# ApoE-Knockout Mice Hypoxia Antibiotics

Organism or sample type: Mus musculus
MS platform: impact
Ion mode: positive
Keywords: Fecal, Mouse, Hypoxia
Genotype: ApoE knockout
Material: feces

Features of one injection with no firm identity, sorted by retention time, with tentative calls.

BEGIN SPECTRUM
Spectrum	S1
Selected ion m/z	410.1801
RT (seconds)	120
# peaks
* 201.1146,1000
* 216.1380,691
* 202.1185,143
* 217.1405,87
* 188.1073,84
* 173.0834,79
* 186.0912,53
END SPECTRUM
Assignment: Best ion formula, uncertain: C20H28NO8+. A better scan would help confirm this. (p = 0.71).
Peak formulas, by exact mass: 216.1380 C14H18NO+ (C6H10O7 lost) | 188.1073 C12H14NO+ | 186.0912 C12H12NO+

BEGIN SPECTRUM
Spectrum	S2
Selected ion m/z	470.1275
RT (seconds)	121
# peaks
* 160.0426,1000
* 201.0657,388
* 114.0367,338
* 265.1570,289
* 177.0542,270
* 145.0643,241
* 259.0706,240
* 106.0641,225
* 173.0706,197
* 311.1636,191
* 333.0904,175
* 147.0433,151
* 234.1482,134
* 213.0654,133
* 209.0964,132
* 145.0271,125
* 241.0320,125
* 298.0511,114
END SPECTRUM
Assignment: Probably not a sample metabolite as such: calcium adduct ion, CaC15H27N4O9Na+. (p = 0.52)

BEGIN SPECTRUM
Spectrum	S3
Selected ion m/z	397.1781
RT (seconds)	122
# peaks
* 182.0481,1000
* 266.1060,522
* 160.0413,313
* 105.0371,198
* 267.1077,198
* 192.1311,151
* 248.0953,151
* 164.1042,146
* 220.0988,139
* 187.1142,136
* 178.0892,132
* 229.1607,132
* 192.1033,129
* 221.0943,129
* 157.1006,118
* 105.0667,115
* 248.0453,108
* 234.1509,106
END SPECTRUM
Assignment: Best ion formula, uncertain: C19H29N2O5S+. A better scan would help confirm this. (p = 0.74).
Peak formulas, by exact mass: 266.1060 C10H20NO5S+ (C9H9N lost) | 248.0953 C10H18NO4S+ (C9H11NO lost) | 234.1509 C11H24NO2S+ (C8H5NO3 lost) | 229.1607 C13H25OS+ (C6H4N2O4 lost) | 220.0988 C9H18NO3S+ (C10H11NO2 lost) | 187.1142 C10H19OS+ | 182.0481 C5H12NO4S+ | 178.0892 C7H16NO2S+ | 160.0413 C6H10NO2S+ | 157.1006 C12H13+ | 105.0667 C3H9N2O2+ | 105.0371 C4H9OS+

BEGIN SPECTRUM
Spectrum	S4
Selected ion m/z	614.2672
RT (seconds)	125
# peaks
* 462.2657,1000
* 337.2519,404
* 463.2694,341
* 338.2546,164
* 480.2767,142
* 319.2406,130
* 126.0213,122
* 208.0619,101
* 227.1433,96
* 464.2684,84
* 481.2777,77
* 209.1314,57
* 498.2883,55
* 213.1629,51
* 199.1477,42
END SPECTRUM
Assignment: Best ion formula, uncertain: C26H48NO11S2+. Another ion of the same compound would help confirm this. (p = 0.61).
Peak formulas, by exact mass: 462.2657 C22H40NO9+ (C4H8O2S2 lost) | 337.2519 C24H33O+ | 319.2406 C24H31+ | 227.1433 C16H19O+ | 213.1629 C16H21+ | 209.1314 C16H17+ | 199.1477 C15H19+ | 126.0213 C2H8NO3S+

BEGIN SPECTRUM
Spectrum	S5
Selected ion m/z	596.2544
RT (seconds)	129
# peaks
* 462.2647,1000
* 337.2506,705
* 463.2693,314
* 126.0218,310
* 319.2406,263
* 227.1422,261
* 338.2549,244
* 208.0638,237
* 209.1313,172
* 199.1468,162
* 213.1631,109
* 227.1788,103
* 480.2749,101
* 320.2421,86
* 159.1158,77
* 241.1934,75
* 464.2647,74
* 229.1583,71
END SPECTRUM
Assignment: [M+H]+ of C26H45NO10S2; a weak lead is 3-Sulfocholyltaurine, CC(CCC(=O)NCCS(=O)(=O)O)C1CCC2C3C(O)CC4CC(OS(=O)(=O)O)CCC4(C)C3CC(O)C12C or something close to it. Likely class: Steroids and steroid derivatives. (p = 0.52).
Structure candidates for C26H45NO10S2 [M+H]+, most likely first: 3-Sulfocholyltaurine, CC(CCC(=O)NCCS(=O)(=O)O)C1CCC2C3C(O)CC4CC(OS(=O)(=O)O)CCC4(C)C3CC(O)C12C, p=0.40 | CC(CCC(=O)NCCS(=O)(=O)O)C1CCC2C3C(OS(=O)(=O)O)CC4CC(O)CCC4(C)C3CC(O)C12C, p=0.13 | CC(CCC(=O)NCCS(=O)(=O)O)C1CCC2C3C(OS(=O)(=O)O)C(O)C4CC(O)CCC4(C)C3CCC12C, p=0.06 | not listed, p=0.41
Peak formulas, by exact mass: 337.2506 C24H33O+ | 319.2406 C24H31+ | 241.1934 C18H25+ | 229.1583 C16H21O+ | 227.1788 C17H23+ | 227.1422 C16H19O+ | 213.1631 C16H21+ | 209.1313 C16H17+ | 208.0638 C7H14NO4S+ | 199.1468 C15H19+ | 159.1158 C12H15+ | 126.0218 C2H8NO3S+

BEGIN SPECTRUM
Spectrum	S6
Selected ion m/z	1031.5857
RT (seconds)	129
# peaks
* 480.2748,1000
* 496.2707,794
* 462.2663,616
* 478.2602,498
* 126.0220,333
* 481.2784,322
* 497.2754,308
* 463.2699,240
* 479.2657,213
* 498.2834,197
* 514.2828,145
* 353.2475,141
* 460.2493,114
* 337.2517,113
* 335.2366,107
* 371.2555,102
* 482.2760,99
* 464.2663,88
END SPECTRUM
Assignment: Best ion formula, uncertain: C52H91N2O14S2+. (p = 0.69).
Peak formulas, by exact mass: 126.0220 C2H8NO3S+

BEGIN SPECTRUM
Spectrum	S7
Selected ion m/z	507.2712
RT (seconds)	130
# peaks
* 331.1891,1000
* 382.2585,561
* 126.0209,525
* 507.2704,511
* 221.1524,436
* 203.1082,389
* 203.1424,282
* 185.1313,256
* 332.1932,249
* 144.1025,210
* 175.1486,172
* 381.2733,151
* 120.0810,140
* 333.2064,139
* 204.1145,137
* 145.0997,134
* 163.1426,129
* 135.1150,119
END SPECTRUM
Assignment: Best ion formula, uncertain: C23H43N2O8S+. (p = 0.58).
Structure candidates for C23H42N2O8S [M+H]+, most likely first: C[N+](C)(C)CC(CC(=O)[O-])OC(=O)CCCCCCCC=CCCCC(=O)NCCS(=O)(=O)O (in silico), p=0.16 | not listed, p=0.84
Peak formulas, by exact mass: 507.2704 precursor | 381.2733 C21H37N2O4+ (C2H6O4S lost) | 331.1891 C20H27O4+ (C3H16N2O4S lost) | 221.1524 C14H21O2+ | 203.1424 C14H19O+ | 203.1082 C10H19O2S+ | 185.1313 C14H17+ | 175.1486 C13H19+ | 163.1426 C7H19N2O2+ | 145.0997 C11H13+ | 144.1025 C7H14NO2+ | 126.0209 C2H8NO3S+ | 120.0810 C8H10N+

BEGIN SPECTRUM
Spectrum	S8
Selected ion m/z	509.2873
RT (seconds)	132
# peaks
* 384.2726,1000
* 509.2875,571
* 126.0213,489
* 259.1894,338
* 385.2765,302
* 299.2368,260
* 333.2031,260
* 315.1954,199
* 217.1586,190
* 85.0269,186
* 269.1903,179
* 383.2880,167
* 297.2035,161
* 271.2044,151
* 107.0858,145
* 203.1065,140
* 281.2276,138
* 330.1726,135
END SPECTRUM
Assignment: Ion C23H45N2O8S+, likely [M+H]+ of C23H44N2O8S; structure open. Likely class: Fatty Acyls. A better scan would help confirm this. (p = 0.90).
Structure candidates for C23H44N2O8S [M+H]+, most likely first: C[N+](C)(C)CC(CC(=O)[O-])OC(=O)CCCCCCCCCCCCC(=O)NCCS(=O)(=O)O (in silico), p=0.18 | not listed, p=0.82
Peak formulas, by exact mass: 509.2875 precursor | 384.2726 C21H38NO5+ (C2H7NO3S lost) | 383.2880 C21H39N2O4+ (C2H6O4S lost) | 330.1726 C16H28NO4S+ (C7H17NO4 lost) | 315.1954 C20H27O3+ (C3H18N2O5S lost) | 299.2368 C21H31O+ | 271.2044 C19H27O+ | 269.1903 C19H25O+ | 259.1894 C14H27O4+ | 217.1586 C15H21O+ | 203.1065 C13H15O2+ | 126.0213 C2H8NO3S+ | 107.0858 C8H11+ | 85.0269 C4H5O2+

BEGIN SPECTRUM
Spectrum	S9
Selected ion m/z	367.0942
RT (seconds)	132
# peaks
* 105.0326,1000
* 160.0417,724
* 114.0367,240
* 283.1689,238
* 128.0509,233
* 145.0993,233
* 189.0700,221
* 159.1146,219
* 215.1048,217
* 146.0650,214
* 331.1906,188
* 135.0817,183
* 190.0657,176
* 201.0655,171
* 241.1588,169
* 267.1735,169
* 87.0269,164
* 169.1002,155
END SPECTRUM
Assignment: Ion C16H19N2O6S+, likely [M+H]+ of C16H18N2O6S; structure open. A better scan would help confirm this. (p = 0.92).
Structure candidates for C16H18N2O6S [M+H]+, most likely first: CC1(C)SC(C(NC(=O)C(=O)c2ccccc2)C(=O)O)NC1C(=O)O (in silico), p=0.14 | CC1(C)SC(C(=O)C(NC(=O)c2ccccc2)C(=O)O)NC1C(=O)O (in silico), p=0.05 | not listed, p=0.81
Peak formulas, by exact mass: 215.1048 C14H15O2+ (C2H4N2O4S lost) | 201.0655 C11H9N2O2+ (C5H10O4S lost) | 190.0657 C14H8N+ (C2H11NO6S lost) | 169.1002 C13H13+ (C3H6N2O6S lost) | 160.0417 C6H10NO2S+ | 114.0367 C5H8NS+ | 105.0326 C7H5O+ | 87.0269 C4H7S+

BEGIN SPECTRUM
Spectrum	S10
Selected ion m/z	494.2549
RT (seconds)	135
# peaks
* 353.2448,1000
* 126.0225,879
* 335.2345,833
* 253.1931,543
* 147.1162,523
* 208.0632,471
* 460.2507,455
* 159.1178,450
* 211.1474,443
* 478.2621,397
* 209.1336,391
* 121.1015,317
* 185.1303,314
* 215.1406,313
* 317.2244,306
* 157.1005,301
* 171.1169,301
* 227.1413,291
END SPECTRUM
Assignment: Best ion formula, uncertain: C26H40NO6S+. Another ion of the same compound would help confirm this. (p = 0.77).
Peak formulas, by exact mass: 353.2448 C24H33O2+ (C2H7NO4S lost) | 335.2345 C24H31O+ (C2H9NO5S lost) | 317.2244 C24H29+ (C2H11NO6S lost) | 253.1931 C19H25+ | 227.1413 C16H19O+ | 211.1474 C16H19+ | 209.1336 C16H17+ | 208.0632 C7H14NO4S+ | 171.1169 C13H15+ | 159.1178 C12H15+ | 157.1005 C12H13+ | 147.1162 C11H15+ | 126.0225 C2H8NO3S+ | 121.1015 C9H13+

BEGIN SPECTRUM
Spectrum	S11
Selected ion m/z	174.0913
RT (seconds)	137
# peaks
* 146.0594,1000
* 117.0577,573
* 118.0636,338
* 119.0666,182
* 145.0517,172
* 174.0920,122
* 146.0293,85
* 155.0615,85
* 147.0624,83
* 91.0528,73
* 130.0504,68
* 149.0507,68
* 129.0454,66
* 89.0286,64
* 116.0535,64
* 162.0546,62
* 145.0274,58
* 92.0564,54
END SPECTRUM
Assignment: Precursor loses C2H4 to 146.0594. Tentative formulas, best first: C11H12NO+, score 0.94. Top candidate: [M+H]+ of C11H11NO. Under C11H12NO+: assigned ions: 146.0594 C9H8NO+, 118.0636 C8H8N+, 91.0528 C7H7+. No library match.

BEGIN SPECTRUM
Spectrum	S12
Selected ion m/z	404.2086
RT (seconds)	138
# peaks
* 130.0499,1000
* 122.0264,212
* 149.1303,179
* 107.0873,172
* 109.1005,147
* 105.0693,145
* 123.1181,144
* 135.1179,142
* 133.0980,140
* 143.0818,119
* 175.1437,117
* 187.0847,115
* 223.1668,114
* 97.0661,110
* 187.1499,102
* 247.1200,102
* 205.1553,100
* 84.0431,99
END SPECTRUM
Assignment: Best ion formula, uncertain: C19H34NO6S+. A better scan would help confirm this. (p = 0.78).
Peak formulas, by exact mass: 187.1499 C11H23S+ | 135.1179 C10H15+ | 123.1181 C9H15+ | 109.1005 C8H13+ | 105.0693 C8H9+ | 97.0661 C6H9O+

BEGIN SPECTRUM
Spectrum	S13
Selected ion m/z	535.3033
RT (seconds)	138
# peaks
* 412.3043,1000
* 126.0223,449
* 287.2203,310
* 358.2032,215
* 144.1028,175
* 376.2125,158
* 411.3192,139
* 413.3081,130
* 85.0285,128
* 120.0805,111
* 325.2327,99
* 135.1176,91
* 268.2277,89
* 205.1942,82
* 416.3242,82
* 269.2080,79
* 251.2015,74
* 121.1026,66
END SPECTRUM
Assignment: Ion C25H47N2O8S+, likely [M+H]+ of C25H46N2O8S; structure open. A better scan would help confirm this. (p = 0.75).
Structure candidates for C25H46N2O8S [M+H]+, most likely first: C[N+](C)(C)CC(CC(=O)[O-])OC(=O)CCCCCCCC=CCCCCCC(=O)NCCS(=O)(=O)O (in silico), p=0.16 | not listed, p=0.84
Peak formulas, by exact mass: 412.3043 C23H42NO5+ (C2H5NO3S lost) | 411.3192 C23H43N2O4+ (C2H4O4S lost) | 376.2125 C18H34NO5S+ (C7H13NO3 lost) | 358.2032 C18H32NO4S+ (C7H15NO4 lost) | 287.2203 C16H31O4+ | 268.2277 C16H30NO2+ | 251.2015 C16H27O2+ | 205.1942 C15H25+ | 144.1028 C7H14NO2+ | 135.1176 C10H15+ | 126.0223 C2H8NO3S+ | 120.0805 C8H10N+ | 85.0285 C4H5O2+

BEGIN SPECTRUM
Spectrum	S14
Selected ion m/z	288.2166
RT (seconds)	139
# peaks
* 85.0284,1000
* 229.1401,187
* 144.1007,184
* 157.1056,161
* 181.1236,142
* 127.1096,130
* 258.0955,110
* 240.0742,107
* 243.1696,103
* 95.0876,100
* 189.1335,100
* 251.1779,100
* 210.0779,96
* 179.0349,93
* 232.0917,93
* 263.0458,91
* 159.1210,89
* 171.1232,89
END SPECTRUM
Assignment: Ion formula C15H30NO4+; adduct and structure open. Much of the strong signal is not assigned to this ion.

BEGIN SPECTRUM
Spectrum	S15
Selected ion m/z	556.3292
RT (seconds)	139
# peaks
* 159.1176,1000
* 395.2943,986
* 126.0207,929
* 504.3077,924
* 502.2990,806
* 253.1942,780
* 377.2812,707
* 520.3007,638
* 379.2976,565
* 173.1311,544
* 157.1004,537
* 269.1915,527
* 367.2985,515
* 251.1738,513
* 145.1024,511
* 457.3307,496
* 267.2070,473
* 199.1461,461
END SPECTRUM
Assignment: Best ion formula, uncertain: C29H50NO7S+. Likely class: Steroids and steroid derivatives. (p = 0.67).
Peak formulas, by exact mass: 502.2990 C29H44NO4S+ (3 H2O lost) | 379.2976 C27H39O+ (C2H11NO6S lost) | 377.2812 C27H37O+ (C2H13NO6S lost) | 367.2985 C26H39O+ (C3H11NO6S lost) | 253.1942 C19H25+ | 199.1461 C15H19+ | 173.1311 C13H17+ | 159.1176 C12H15+ | 157.1004 C12H13+ | 126.0207 C2H8NO3S+
